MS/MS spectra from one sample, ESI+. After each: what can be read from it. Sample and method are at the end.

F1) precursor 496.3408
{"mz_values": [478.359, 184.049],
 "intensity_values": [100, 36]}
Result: Best ion formula, uncertain: C24H51NO7P+. This scan alone may not settle the call. Some main peaks are unassigned, so the spectrum may be mixed. Eluted at 2577 s. Energy setting: 35.

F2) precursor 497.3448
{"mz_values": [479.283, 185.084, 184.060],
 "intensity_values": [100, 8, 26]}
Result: Best ion formula, uncertain: C24H51NO7P+. The selected precursor is its M+1 isotope peak. Eluted at 2577 s. Energy setting: 35.

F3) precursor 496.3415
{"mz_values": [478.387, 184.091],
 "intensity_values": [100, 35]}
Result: Best ion formula, uncertain: C24H51NO7P+. This scan alone may not settle the call. Some main peaks are unassigned, so the spectrum may be mixed. Eluted at 2579 s. Energy setting: 35.

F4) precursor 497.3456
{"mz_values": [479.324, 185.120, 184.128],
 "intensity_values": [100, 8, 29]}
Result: Best ion formula, uncertain: C24H51NO7P+. The selected precursor is its M+1 isotope peak. Eluted at 2579 s. Energy setting: 35.

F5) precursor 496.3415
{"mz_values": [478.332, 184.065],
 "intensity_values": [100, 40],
 "assignment": ["C24H49NO6P+", ""]}
Result: Best ion formula, uncertain: C24H51NO7P+. This scan alone may not settle the call. (p = 0.85). Eluted at 2581 s. Energy setting: 35.

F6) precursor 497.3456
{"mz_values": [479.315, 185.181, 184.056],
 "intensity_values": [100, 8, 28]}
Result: Best ion formula, uncertain: C24H51NO7P+. The selected precursor is its M+1 isotope peak. (p = 0.74). Eluted at 2581 s. Energy setting: 35.

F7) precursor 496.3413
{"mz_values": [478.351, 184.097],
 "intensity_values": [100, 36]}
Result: Best ion formula, uncertain: C24H51NO7P+. This scan alone may not settle the call. Some main peaks are unassigned, so the spectrum may be mixed. Eluted at 2584 s. Energy setting: 35.

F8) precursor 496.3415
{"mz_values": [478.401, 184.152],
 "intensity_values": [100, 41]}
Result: Best ion formula, uncertain: C24H51NO7P+. This scan alone may not settle the call. Some main peaks are unassigned, so the spectrum may be mixed. Eluted at 2585 s. Energy setting: 35.

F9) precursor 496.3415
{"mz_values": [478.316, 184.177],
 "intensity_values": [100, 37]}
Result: Best ion formula, uncertain: C24H51NO7P+. This scan alone may not settle the call. Some main peaks are unassigned, so the spectrum may be mixed. Eluted at 2587 s. Energy setting: 35.

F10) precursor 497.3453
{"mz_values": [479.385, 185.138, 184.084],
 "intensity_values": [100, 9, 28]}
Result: Best ion formula, uncertain: C24H51NO7P+. The selected precursor is its M+1 isotope peak. Eluted at 2587 s. Energy setting: 35.

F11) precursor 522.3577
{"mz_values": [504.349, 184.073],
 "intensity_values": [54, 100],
 "assignment": ["C26H51NO6P+", "C5H15NO4P+"]}
Result: Best ion formula, uncertain: C26H53NO7P+. (p = 0.72). Eluted at 2588 s. Energy setting: 35.

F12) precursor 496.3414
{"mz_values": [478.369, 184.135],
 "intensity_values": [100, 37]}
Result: Composition C24H51NO7P+; not identified further. This scan alone may not settle the call. Some main peaks are unassigned, so the spectrum may be mixed. Eluted at 2589 s. Energy setting: 35.

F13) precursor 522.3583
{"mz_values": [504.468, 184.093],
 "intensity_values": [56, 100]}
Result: Best ion formula, uncertain: C26H53NO7P+. This scan alone may not settle the call. Eluted at 2589 s. Energy setting: 35.

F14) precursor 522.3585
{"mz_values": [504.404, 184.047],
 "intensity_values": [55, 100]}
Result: Best ion formula, uncertain: C26H53NO7P+. This scan alone may not settle the call. Eluted at 2590 s. Energy setting: 35.

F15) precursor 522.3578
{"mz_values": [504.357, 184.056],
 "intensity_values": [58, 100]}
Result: Best ion formula, uncertain: C26H53NO7P+. This scan alone may not settle the call. Some main peaks are unassigned, so the spectrum may be mixed. Eluted at 2592 s. Energy setting: 35.

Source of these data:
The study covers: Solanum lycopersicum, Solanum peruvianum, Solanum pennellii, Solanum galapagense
Mass spectrometer: LTQ-FT (Thermo Fisher Scientific)
Run details: cultivar: LA1408; tissue: fruit; organism: Solanum galapagense
Dataset: Comparison of fruit metabolites among tomato varieties 2
Accession: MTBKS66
